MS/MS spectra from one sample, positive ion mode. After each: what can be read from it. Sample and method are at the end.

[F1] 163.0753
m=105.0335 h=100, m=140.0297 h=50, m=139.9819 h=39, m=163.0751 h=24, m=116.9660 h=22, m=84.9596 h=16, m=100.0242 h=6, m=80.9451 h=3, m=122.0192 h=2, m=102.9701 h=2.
Composition C10H11O2+; not identified further. RT 246 s.

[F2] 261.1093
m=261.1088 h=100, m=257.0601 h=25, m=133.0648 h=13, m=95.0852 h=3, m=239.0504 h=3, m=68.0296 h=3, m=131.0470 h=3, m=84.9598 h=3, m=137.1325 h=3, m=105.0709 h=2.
Composition C13H18NaO4+; not identified further. Another ion of the same compound would help confirm this. RT 247 s.

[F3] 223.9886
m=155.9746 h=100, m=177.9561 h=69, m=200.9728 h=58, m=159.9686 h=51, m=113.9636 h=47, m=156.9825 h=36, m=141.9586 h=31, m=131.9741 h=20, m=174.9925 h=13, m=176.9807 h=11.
Likely inorganic or metal-containing ion. RT 247 s.

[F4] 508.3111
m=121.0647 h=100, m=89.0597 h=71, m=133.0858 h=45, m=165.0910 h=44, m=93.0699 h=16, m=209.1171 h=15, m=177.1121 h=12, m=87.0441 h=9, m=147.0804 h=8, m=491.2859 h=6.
Likely OCCOCCOCCOCCOCCOCCOCCOCCOCCOc1ccccc1 (C24H42O10, [M+NH4]+). Likely class: Phenol ethers. RT 247 s.
Structure candidates for C24H42O10 [M+NH4]+, most likely first: OCCOCCOCCOCCOCCOCCOCCOCCOCCOc1ccccc1 0.76; something else 0.24
Fragment ions: 87.0441 C4H7O2+; 89.0597 C4H9O2+ (piece *CCOCCO); 93.0699 C7H9+; 121.0647 C8H9O+ (piece *CCOc1ccccc1); 133.0858 C6H13O3+ (piece *CCOCCOCCO); 147.0804 C10H11O+; 165.0910 C10H13O2+ (piece *CCOCCOc1ccccc1); 177.1121 C8H17O4+ (piece *CCOCCOCCOCCO); 209.1171 C12H17O3+ (piece *CCOCCOCCOc1ccccc1); 491.2859 C24H43O10+ (NH3 lost)

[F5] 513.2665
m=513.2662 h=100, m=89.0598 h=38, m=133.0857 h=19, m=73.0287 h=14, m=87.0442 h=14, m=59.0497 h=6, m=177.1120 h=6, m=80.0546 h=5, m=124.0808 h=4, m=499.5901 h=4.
Likely OCCOCCOCCOCCOCCOCCOCCOCCOCCOc1ccccc1 (C24H42O10, [M+Na]+). Another ion of the same compound would help confirm this. RT 248 s.
Fragment ions: 59.0497 C3H7O+; 73.0287 C3H5O2+; 87.0442 C4H7O2+; 89.0598 C4H9O2+ (piece *CCOCCO); 133.0857 C6H13O3+ (piece *CCOCCOCCO); 177.1120 C8H17O4+ (piece *CCOCCOCCOCCO); 513.2662 C24H42NaO10+ precursor

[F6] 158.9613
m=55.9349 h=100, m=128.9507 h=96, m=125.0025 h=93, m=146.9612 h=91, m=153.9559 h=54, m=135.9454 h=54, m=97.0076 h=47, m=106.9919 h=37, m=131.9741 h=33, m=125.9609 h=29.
Likely inorganic or metal-containing ion. RT 250 s.

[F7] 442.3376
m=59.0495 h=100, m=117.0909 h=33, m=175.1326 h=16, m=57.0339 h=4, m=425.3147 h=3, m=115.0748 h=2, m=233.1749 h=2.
Likely PPG (7), CC(O)COC(C)COC(C)COC(C)COC(C)COC(C)COC(C)CO (C21H44O8, [M+NH4]+). RT 250 s.
Structure candidates for C21H44O8 [M+NH4]+, most likely first: PPG (7), CC(O)COC(C)COC(C)COC(C)COC(C)COC(C)COC(C)CO 0.85; CC(O)COCC(C)OCC(C)OCC(C)OCC(C)OCC(C)OCC(C)O 0.03; something else 0.12
Fragment ions: 59.0495 C3H7O+; 117.0909 C6H13O2+; 175.1326 C9H19O3+

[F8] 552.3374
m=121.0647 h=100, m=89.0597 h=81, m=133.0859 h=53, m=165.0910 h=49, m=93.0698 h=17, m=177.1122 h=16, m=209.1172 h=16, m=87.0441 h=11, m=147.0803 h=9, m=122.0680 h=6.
Likely OCCOCCOCCOCCOCCOCCOCCOCCOCCOCCOc1ccccc1 (C26H46O11, [M+NH4]+). Likely class: Phenol ethers. RT 251 s.
Structure candidates for C26H46O11 [M+NH4]+, most likely first: OCCOCCOCCOCCOCCOCCOCCOCCOCCOCCOc1ccccc1 0.74; something else 0.26
Fragment ions: 87.0441 C4H7O2+; 89.0597 C4H9O2+ (piece *CCOCCO); 93.0698 C7H9+; 121.0647 C8H9O+ (piece *CCOc1ccccc1); 133.0859 C6H13O3+ (piece *CCOCCOCCO); 147.0803 C10H11O+; 165.0910 C10H13O2+ (piece *CCOCCOc1ccccc1); 177.1122 C8H17O4+ (piece *CCOCCOCCOCCO); 209.1172 C12H17O3+ (piece *CCOCCOCCOc1ccccc1)

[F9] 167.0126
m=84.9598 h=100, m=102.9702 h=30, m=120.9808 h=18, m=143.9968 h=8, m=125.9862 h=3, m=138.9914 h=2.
Likely inorganic or metal-containing ion. RT 252 s.

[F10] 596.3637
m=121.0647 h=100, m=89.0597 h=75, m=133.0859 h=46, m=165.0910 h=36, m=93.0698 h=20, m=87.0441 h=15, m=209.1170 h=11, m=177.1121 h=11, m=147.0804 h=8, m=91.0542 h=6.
Likely OCCOCCOCCOCCOCCOCCOCCOCCOCCOCCOCCOc1ccccc1 (C28H50O12, [M+NH4]+). Likely class: Phenol ethers. RT 252 s.
Structure candidates for C28H50O12 [M+NH4]+, most likely first: OCCOCCOCCOCCOCCOCCOCCOCCOCCOCCOCCOc1ccccc1 0.77; something else 0.23
Fragment ions: 87.0441 C4H7O2+; 89.0597 C4H9O2+ (piece *CCOCCO); 91.0542 C7H7+; 93.0698 C7H9+; 121.0647 C8H9O+ (piece *CCOc1ccccc1); 133.0859 C6H13O3+ (piece *CCOCCOCCO); 147.0804 C10H11O+; 165.0910 C10H13O2+ (piece *CCOCCOc1ccccc1); 177.1121 C8H17O4+ (piece *CCOCCOCCOCCO); 209.1170 C12H17O3+ (piece *CCOCCOCCOc1ccccc1)

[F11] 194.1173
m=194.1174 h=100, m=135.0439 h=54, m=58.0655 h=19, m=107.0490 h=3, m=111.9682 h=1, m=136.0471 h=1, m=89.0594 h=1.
[M]+ of C11H16NO2; best candidate, uncertain: (4-carboxyphenyl)methyl-trimethylazanium, C[N+](C)(C)Cc1ccc(C(=O)O)cc1. RT 253 s.
Structure candidates for C11H16NO2 [M]+, most likely first: (4-carboxyphenyl)methyl-trimethylazanium, C[N+](C)(C)Cc1ccc(C(=O)O)cc1 0.58; (3-carboxyphenyl)methyl-trimethylazanium, C[N+](C)(C)Cc1cccc(C(=O)O)c1 0.06; something else 0.36
Fragment ions: 58.0655 C3H8N+; 107.0490 C7H7O+ (C4H9NO lost); 135.0439 C8H7O2+ (C3H9N lost); 194.1174 C11H16NO2+ precursor

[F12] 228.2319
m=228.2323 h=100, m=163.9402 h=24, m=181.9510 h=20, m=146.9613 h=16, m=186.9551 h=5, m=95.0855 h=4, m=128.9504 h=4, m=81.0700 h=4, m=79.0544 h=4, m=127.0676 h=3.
Likely inorganic or metal-containing ion. RT 254 s.

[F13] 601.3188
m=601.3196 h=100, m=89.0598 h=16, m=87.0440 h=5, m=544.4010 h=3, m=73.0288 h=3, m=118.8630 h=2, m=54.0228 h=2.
Likely CCCCOCCOCCOC(=O)C(C)OC(=O)CCCCC(=O)OC(C)C(=O)OCCOCCOCCCC (C28H50O12, [M+Na]+). RT 254 s.
Structure candidates for C28H50O12 [M+Na]+, most likely first: CCCCOCCOCCOC(=O)C(C)OC(=O)CCCCC(=O)OC(C)C(=O)OCCOCCOCCCC 0.70; something else 0.30
Fragment ions: 73.0288 C3H5O2+; 87.0440 C4H7O2+; 89.0598 C4H9O2+; 601.3196 C28H50NaO12+ precursor

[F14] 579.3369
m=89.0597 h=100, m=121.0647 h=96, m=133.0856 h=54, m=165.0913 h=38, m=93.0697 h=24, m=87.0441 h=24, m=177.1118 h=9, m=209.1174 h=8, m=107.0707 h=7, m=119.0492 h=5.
[M+H]+ of C28H50O12; best candidate, uncertain: OCCOCCOCCOCCOCCOCCOCCOCCOCCOCCOCCOc1ccccc1. Likely class: Phenol ethers. RT 254 s.
Structure candidates for C28H50O12 [M+H]+, most likely first: OCCOCCOCCOCCOCCOCCOCCOCCOCCOCCOCCOc1ccccc1 0.68; something else 0.32
Fragment ions: 87.0441 C4H7O2+; 89.0597 C4H9O2+; 93.0697 C7H9+; 107.0707 C4H11O3+; 119.0492 C8H7O+; 121.0647 C8H9O+; 133.0856 C6H13O3+; 165.0913 C10H13O2+; 177.1118 C8H17O4+; 209.1174 C12H17O3+

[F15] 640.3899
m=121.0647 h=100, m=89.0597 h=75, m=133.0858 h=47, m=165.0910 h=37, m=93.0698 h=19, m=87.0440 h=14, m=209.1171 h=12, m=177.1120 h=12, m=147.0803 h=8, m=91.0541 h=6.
Likely OCCOCCOCCOCCOCCOCCOCCOCCOCCOCCOCCOCCOc1ccccc1 (C30H54O13, [M+NH4]+). Likely class: Phenol ethers. RT 256 s.
Structure candidates for C30H54O13 [M+NH4]+, most likely first: OCCOCCOCCOCCOCCOCCOCCOCCOCCOCCOCCOCCOc1ccccc1 0.75; something else 0.25
Fragment ions: 87.0440 C4H7O2+; 89.0597 C4H9O2+ (piece *CCOCCO); 91.0541 C7H7+; 93.0698 C7H9+; 121.0647 C8H9O+ (piece *CCOc1ccccc1); 133.0858 C6H13O3+ (piece *CCOCCOCCO); 147.0803 C10H11O+; 165.0910 C10H13O2+ (piece *CCOCCOc1ccccc1); 177.1120 C8H17O4+ (piece *CCOCCOCCOCCO); 209.1171 C12H17O3+ (piece *CCOCCOCCOc1ccccc1)

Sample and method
Source: Homo sapiens
Mass spectrometer: Q Exactive
Time: 12:00 h
Material: saliva
Extract: 80% methanol
Data set: SEED - Saliva Dataset
Repository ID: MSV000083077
